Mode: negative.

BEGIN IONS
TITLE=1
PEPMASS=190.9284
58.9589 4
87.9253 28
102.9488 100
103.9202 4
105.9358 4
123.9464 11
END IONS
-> Likely inorganic or metal-containing ion. Observed at 61 s. Collision energy 57.

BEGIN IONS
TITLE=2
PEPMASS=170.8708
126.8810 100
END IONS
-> Likely inorganic or metal-containing ion. This scan alone may not settle the call. Observed at 62 s. Collision energy 57.

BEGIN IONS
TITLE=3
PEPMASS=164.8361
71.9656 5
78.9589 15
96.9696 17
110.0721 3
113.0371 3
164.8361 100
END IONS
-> Likely inorganic or metal-containing ion. Observed at 62 s. Collision energy 57.

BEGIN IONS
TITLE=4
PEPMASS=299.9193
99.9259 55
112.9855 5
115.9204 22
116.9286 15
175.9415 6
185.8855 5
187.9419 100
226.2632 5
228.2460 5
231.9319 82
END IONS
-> Likely inorganic or metal-containing ion. Observed at 63 s. Collision energy 57.

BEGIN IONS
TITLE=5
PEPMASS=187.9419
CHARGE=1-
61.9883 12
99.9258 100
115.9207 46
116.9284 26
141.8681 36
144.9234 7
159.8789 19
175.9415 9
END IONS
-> Likely inorganic or metal-containing ion. Observed at 64 s. Collision energy 57.

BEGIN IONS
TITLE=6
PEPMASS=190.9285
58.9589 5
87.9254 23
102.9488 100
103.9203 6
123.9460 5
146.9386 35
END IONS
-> Likely inorganic or metal-containing ion. Observed at 65 s. Collision energy 57.

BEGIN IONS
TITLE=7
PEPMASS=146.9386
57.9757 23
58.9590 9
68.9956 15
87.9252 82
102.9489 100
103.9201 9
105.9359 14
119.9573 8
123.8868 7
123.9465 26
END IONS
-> Likely inorganic or metal-containing ion. Observed at 66 s. Collision energy 57.

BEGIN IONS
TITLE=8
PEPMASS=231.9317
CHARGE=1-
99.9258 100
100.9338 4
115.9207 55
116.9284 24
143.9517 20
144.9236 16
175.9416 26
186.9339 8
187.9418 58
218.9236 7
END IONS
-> Likely inorganic or metal-containing ion. Observed at 67 s. Collision energy 57.

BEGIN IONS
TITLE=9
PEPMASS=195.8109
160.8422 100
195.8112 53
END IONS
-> Likely inorganic or metal-containing ion. This scan alone may not settle the call. Observed at 67 s. Collision energy 57.

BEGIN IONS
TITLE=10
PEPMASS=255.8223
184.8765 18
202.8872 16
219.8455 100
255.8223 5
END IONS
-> Likely inorganic or metal-containing ion. Observed at 68 s. Collision energy 57.

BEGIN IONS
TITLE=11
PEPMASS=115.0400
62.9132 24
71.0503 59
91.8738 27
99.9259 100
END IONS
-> Ion C5H7O3-, likely [M-H]- of C5H8O3; structure open. Much of the strong signal is not assigned to this ion. Observed at 69 s. Collision energy 57.

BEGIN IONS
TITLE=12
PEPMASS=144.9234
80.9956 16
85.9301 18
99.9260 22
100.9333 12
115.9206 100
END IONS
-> Likely inorganic or metal-containing ion. Observed at 69 s. Collision energy 57.

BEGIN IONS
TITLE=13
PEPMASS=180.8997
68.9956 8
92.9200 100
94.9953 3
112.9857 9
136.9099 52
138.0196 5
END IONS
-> Likely inorganic or metal-containing ion. This scan alone may not settle the call. Observed at 69 s. Collision energy 57.

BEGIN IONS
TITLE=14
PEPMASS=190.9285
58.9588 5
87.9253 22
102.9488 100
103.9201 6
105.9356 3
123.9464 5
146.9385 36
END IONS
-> Likely inorganic or metal-containing ion. Observed at 70 s. Collision energy 57.

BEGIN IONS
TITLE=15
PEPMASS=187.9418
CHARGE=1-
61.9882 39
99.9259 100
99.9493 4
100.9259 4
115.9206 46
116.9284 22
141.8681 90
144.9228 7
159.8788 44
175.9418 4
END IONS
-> Likely inorganic or metal-containing ion. Observed at 70 s. Collision energy 57.

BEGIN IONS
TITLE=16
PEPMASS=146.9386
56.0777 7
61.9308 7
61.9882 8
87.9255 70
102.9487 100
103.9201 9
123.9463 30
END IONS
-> Likely inorganic or metal-containing ion. Observed at 70 s. Collision energy 57.

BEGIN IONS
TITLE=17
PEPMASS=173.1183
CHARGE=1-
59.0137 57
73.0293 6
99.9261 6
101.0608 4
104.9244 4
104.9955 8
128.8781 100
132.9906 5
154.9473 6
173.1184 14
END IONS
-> The ion is C9H17O3-. Much of the strong signal is not assigned to this ion. Observed at 71 s. Collision energy 57.

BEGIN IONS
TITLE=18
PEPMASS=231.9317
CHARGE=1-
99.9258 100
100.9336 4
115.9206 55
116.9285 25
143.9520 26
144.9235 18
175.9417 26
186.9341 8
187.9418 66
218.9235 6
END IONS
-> Likely inorganic or metal-containing ion. Observed at 71 s. Collision energy 57.

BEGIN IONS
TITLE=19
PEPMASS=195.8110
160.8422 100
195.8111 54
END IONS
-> Likely inorganic or metal-containing ion. Observed at 72 s. Collision energy 57.

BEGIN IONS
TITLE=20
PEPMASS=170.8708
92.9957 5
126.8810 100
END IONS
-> Likely inorganic or metal-containing ion. Observed at 72 s. Collision energy 57.

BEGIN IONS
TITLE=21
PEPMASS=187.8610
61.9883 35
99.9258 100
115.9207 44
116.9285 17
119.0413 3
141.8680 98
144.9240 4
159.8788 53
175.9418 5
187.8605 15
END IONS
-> Likely inorganic or metal-containing ion. The spectrum may be mixed. Observed at 72 s. Collision energy 57.

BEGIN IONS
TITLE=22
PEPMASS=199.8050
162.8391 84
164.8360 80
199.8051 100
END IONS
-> Likely inorganic or metal-containing ion. Observed at 72 s. Collision energy 57.

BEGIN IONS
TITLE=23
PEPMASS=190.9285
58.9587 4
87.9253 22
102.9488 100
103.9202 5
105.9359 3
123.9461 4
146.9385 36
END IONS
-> Likely inorganic or metal-containing ion. Observed at 74 s. Collision energy 57.

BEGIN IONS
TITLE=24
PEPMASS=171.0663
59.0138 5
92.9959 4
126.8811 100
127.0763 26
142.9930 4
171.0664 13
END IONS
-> The ion is C8H11O4-. This scan alone may not settle the call. Much of the strong signal is not assigned to this ion. The spectrum may be mixed. Observed at 74 s. Collision energy 57.

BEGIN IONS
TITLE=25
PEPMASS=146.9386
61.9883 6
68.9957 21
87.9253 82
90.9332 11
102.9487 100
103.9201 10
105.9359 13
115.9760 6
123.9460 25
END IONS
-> Likely inorganic or metal-containing ion. Observed at 74 s. Collision energy 57.

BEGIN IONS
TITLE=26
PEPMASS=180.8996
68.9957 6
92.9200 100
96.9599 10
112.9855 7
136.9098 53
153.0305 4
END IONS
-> Likely inorganic or metal-containing ion. Observed at 75 s. Collision energy 57.

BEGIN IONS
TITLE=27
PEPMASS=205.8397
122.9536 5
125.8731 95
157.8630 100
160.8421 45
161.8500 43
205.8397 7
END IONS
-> Likely inorganic or metal-containing ion. Observed at 75 s. Collision energy 57.

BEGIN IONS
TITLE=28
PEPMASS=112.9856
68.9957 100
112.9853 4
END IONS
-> [M-H]- of C2HF3O2; best candidate, uncertain: Trifluoroacetic acid, O=C(O)C(F)(F)F. Likely class: Carboxylic acids and derivatives. Observed at 76 s. Collision energy 57.
Possible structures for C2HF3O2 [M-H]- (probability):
  Trifluoroacetic acid, O=C(O)C(F)(F)F (56%)
  2,2-difluoro-2-hydroxyacetyl fluoride, O=C(F)C(O)(F)F (9%)
  difluoromethyl carbonofluoridate, O=C(F)OC(F)F (4%)
  none of these (31%)
Assigned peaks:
  112.9853 = precursor
  68.9957 = CF3- loss of CO2

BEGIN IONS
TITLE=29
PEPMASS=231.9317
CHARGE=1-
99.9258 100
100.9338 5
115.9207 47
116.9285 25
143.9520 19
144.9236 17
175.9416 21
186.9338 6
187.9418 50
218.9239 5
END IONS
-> Likely inorganic or metal-containing ion. Observed at 76 s. Collision energy 57.

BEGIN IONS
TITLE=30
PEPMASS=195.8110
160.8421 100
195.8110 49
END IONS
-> Likely inorganic or metal-containing ion. This scan alone may not settle the call. Observed at 76 s. Collision energy 57.

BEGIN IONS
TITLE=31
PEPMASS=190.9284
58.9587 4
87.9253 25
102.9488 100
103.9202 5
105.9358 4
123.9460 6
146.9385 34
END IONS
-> Likely inorganic or metal-containing ion. Observed at 78 s. Collision energy 57.

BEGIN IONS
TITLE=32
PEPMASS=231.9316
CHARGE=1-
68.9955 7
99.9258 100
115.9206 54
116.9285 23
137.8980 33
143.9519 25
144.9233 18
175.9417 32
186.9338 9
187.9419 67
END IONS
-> Likely inorganic or metal-containing ion. Observed at 80 s. Collision energy 57.

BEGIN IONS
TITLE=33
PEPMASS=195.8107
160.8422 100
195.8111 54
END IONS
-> Likely inorganic or metal-containing ion. Observed at 81 s. Collision energy 57.

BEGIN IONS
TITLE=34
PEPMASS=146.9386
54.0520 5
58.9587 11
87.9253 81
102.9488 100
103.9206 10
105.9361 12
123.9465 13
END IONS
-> Likely inorganic or metal-containing ion. Observed at 81 s. Collision energy 57.

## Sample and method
Sample origin: Homo sapiens
MS platform: Thermo Q Exactive HF hybrid Orbitrap
This injection: strain: A549; time: 4 days; material: A549 cells; treatment: mock infection (DMEM only); genotype: Human
Data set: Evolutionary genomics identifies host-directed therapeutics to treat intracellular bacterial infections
